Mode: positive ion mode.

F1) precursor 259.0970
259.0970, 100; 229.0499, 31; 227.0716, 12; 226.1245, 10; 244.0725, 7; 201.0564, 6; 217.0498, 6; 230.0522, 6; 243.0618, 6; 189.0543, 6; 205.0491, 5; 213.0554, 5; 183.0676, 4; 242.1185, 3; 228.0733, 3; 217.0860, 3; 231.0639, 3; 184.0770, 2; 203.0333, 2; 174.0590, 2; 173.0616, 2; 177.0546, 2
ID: C15H15O4+; most likely C15H14O4 as [M+H]+. No structure assigned. It comes off at 225 s.
Structure candidates for C15H14O4 [M+H]+, most likely first: Xanthoxyletin, COc1c2c(cc3oc(=O)ccc13)OC(C)(C)C=C2: 24%; 5-Methoxyseselin, COc1cc2c(c3oc(=O)ccc13)C=CC(C)(C)O2: 7%; none of these: 69%
Assigned peaks: 177.0546 C10H9O3+; 189.0543 C11H9O3+; 203.0333 C11H7O4+; 205.0491 C11H9O4+; 213.0554 C13H9O3+; 217.0498 C12H9O4+; 217.0860 C13H13O3+; 229.0499 C13H9O4+; 244.0725 C14H12O4+•; 259.0970 precursor

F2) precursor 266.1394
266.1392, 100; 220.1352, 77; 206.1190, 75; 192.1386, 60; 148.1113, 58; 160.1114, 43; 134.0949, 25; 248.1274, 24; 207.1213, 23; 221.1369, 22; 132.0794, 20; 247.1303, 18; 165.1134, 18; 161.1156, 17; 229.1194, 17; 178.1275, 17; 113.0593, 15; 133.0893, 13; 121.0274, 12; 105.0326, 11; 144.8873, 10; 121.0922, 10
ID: Composition C14H20NO4+; not identified further. A better scan would help confirm this. It comes off at 194 s.

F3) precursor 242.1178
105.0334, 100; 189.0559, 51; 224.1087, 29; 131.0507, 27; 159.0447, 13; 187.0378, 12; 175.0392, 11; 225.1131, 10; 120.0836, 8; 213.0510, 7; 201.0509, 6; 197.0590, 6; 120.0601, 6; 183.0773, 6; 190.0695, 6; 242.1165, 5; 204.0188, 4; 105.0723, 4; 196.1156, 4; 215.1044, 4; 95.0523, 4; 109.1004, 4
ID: Composition C15H16NO2+; not identified further. A better scan would help confirm this. It comes off at 186 s.

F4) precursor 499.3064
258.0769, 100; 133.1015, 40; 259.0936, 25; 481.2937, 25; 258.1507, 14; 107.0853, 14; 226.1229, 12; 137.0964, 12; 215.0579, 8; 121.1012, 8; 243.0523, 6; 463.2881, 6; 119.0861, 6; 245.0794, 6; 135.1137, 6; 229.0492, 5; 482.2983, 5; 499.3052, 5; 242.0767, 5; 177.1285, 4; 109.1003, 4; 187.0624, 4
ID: Low-mass fragments fit 137.0964 C9H13O+, 133.1015 C10H13+, 121.1012 C9H13+, 119.0861 C9H11+, 107.0853 C8H11+. It comes off at 229 s.

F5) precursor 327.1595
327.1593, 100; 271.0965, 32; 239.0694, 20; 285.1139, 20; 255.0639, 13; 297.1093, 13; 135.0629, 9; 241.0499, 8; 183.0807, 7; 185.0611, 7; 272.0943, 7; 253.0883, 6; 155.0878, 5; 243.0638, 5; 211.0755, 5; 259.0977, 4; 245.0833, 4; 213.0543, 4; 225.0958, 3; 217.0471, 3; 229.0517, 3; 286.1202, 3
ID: Composition C20H23O4+; not identified further. A better scan would help confirm this. It comes off at 238 s.

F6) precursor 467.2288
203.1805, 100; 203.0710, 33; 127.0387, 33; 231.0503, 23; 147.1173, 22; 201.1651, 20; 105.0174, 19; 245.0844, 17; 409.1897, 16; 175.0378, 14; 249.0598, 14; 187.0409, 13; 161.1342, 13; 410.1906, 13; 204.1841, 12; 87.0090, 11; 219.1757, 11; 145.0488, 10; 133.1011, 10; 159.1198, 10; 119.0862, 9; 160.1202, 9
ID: Tentative composition C24H35O9+. It comes off at 208 s.
Assigned peaks: 105.0174 C3H5O4+; 119.0862 C9H11+; 127.0387 C6H7O3+; 133.1011 C10H13+; 145.0488 C6H9O4+; 147.1173 C11H15+; 201.1651 C15H21+; 203.0710 C12H11O3+; 203.1805 C15H23+; 231.0503 C9H11O7+

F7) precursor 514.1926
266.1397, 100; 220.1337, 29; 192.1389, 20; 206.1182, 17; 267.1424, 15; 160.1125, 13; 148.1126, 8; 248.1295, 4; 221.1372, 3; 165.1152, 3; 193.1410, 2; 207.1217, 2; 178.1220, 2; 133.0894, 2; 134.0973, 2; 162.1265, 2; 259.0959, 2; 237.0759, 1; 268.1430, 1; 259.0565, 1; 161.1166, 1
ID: Tentative composition C23H32NO12+. This ion alone may not settle the call. It comes off at 196 s.
Assigned peaks: 148.1126 C10H14N+; 160.1125 C11H14N+; 192.1389 C12H18NO+; 206.1182 C12H16NO2+; 220.1337 C13H18NO2+; 248.1295 C14H18NO3+; 266.1397 C14H20NO4+

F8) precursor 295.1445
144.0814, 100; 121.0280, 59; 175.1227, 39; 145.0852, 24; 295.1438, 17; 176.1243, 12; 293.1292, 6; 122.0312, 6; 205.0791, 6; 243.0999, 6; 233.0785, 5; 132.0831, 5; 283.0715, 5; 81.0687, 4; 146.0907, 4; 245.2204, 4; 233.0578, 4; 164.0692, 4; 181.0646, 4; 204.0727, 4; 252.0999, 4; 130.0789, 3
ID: Formula candidates: C18H19N2O2+ 0.61. If right, neutral C18H18N2O2, [M+H]+. Assuming C18H19N2O2+: peaks explained: 175.1227 C11H15N2+, 144.0814 C10H10N+, 121.0280 C7H5O2+. It comes off at 236 s.

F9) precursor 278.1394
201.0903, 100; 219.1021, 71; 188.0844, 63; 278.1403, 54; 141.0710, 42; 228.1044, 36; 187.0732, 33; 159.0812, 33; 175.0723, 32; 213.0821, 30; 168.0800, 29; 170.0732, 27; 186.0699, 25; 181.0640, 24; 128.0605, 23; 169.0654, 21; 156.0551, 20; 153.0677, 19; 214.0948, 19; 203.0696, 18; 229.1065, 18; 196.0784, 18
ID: Composition C15H20NO4+; not identified further. A better scan would help confirm this. It comes off at 228 s.

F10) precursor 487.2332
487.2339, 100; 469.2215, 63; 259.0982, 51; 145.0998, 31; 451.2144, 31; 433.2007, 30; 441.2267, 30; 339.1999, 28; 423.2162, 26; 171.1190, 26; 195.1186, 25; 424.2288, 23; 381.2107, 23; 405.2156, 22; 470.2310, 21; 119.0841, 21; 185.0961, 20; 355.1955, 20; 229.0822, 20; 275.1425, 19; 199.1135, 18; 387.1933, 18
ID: Composition C27H35O8+; not identified further. It comes off at 220 s.

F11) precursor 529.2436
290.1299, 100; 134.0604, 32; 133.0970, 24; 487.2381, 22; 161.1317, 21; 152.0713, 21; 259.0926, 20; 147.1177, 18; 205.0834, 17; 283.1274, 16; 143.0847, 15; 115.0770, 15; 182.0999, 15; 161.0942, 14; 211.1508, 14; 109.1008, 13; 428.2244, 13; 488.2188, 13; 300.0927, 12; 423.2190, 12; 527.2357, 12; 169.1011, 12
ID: Low-mass fragments fit 169.1011 C13H13+, 152.0713 C8H10NO2+, 147.1177 C11H15+, 133.0970 C5H13N2O2+, 109.1008 C8H13+. It comes off at 226 s.

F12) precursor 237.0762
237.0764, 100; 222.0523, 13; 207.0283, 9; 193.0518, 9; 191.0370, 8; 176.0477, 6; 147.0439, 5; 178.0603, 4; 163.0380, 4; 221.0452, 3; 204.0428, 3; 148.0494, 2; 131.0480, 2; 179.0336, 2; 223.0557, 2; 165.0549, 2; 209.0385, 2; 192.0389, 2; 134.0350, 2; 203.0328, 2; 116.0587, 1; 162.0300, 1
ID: Composition C12H13O5+; not identified further. A better scan would help confirm this. It comes off at 194 s.

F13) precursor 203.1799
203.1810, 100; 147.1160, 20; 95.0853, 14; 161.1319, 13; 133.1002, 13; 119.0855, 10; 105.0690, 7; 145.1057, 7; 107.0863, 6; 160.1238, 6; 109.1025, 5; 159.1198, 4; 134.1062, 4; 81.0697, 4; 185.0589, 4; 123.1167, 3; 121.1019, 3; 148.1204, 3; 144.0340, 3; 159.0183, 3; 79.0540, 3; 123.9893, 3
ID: Composition C15H23+; not identified further. A better scan would help confirm this. It comes off at 217 s.

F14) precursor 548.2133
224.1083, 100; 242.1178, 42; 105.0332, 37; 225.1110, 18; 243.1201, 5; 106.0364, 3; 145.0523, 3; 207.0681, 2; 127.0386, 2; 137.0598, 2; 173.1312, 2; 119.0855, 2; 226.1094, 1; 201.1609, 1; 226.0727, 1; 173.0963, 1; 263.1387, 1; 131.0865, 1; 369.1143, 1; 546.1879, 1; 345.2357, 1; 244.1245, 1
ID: Tentative composition C27H34NO11+. This ion alone may not settle the call. It comes off at 185 s.
Assigned peaks: 105.0332 C7H5O+; 224.1083 C15H14NO+; 242.1178 C15H16NO2+

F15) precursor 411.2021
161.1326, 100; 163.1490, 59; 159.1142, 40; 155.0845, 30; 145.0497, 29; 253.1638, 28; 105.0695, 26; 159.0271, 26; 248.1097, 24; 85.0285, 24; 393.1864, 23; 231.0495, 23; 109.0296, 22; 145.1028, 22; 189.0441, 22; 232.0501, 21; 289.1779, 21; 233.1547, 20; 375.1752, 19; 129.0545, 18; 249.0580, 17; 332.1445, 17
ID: Composition C21H31O8+; not identified further. It comes off at 218 s.

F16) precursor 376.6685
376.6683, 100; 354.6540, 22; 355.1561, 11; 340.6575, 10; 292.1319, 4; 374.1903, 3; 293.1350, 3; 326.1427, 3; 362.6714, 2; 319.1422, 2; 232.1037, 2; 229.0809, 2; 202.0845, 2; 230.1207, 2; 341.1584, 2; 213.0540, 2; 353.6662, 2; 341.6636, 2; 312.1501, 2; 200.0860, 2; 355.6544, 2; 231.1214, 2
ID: Likely inorganic or metal-containing ion. A better scan would help confirm this. It comes off at 216 s.

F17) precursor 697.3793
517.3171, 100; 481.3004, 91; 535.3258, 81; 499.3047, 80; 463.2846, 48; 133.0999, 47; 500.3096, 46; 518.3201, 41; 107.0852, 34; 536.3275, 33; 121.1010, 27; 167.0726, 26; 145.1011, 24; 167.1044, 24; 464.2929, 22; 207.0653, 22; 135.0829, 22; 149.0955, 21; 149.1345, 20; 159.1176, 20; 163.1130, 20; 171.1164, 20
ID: Composition C36H57O13+; not identified further. A better scan would help confirm this. It comes off at 233 s.
Assigned peaks: 107.0852 C8H11+; 121.1010 C9H13+; 145.1011 C11H13+; 149.0955 C10H13O+; 159.1176 C12H15+; 171.1164 C13H15+; 207.0653 C11H11O4+; 481.3004 C23H45O10+; 499.3047 C30H43O6+; 517.3171 C30H45O7+; 535.3258 C30H47O8+

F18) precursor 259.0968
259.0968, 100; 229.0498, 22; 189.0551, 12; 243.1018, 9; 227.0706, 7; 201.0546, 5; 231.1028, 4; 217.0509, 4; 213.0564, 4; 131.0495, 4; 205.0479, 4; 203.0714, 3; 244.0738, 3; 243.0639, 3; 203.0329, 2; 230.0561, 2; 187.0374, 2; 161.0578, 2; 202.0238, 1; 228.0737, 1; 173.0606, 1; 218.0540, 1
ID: C15H15O4+; most likely C15H14O4 as [M+H]+. No structure assigned. It comes off at 241 s.
Structure candidates for C15H14O4 [M+H]+, most likely first: Xanthoxyletin, COc1c2c(cc3oc(=O)ccc13)OC(C)(C)C=C2: 24%; 5-Methoxyseselin, COc1cc2c(c3oc(=O)ccc13)C=CC(C)(C)O2: 7%; none of these: 69%
Assigned peaks: 131.0495 C9H7O+; 173.0606 C11H9O2+; 189.0551 C11H9O3+; 201.0546 C12H9O3+; 203.0714 C12H11O3+; 227.0706 C14H11O3+; 229.0498 C13H9O4+; 231.1028 C14H15O3+; 244.0738 C14H12O4+•; 259.0968 precursor

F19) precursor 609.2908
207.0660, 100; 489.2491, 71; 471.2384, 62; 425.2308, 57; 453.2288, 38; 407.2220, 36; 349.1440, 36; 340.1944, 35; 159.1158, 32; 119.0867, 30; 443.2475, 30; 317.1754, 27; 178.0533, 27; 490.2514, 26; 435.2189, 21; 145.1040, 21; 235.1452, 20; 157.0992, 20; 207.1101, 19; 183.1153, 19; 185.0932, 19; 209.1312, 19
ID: Tentative composition C31H45O12+. A better scan would help confirm this. It comes off at 198 s.

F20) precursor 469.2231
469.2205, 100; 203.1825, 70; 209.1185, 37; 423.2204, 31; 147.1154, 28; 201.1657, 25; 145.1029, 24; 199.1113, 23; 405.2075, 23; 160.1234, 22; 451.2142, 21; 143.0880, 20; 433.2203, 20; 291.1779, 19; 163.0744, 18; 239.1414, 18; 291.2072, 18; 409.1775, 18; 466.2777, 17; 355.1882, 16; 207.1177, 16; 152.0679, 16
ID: Composition C27H33O7+; not identified further. A better scan would help confirm this. It comes off at 219 s.

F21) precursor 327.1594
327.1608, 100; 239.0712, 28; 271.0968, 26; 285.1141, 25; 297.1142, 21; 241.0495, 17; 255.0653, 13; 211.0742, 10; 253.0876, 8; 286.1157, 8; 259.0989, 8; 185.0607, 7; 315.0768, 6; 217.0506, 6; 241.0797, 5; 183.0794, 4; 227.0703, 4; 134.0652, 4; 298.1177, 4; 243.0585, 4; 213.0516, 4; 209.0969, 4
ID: Composition C20H23O4+; not identified further. A better scan would help confirm this. It comes off at 192 s.

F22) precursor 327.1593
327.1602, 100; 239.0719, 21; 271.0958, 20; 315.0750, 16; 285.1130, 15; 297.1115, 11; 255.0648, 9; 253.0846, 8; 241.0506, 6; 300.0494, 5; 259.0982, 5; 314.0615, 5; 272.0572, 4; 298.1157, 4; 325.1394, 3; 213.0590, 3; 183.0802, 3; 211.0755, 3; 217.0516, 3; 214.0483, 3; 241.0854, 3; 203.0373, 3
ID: Mass differences fit C3H6 to 285.1130, C4H8 to 271.0958. It comes off at 195 s.

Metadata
Organism or sample type: Citrus sinensis
Acquired on: maXis 4G
Preparation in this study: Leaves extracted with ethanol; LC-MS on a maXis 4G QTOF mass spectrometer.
Extract: ethanol
Material: leaf
Method: maXis 4G LC-MS
Dataset: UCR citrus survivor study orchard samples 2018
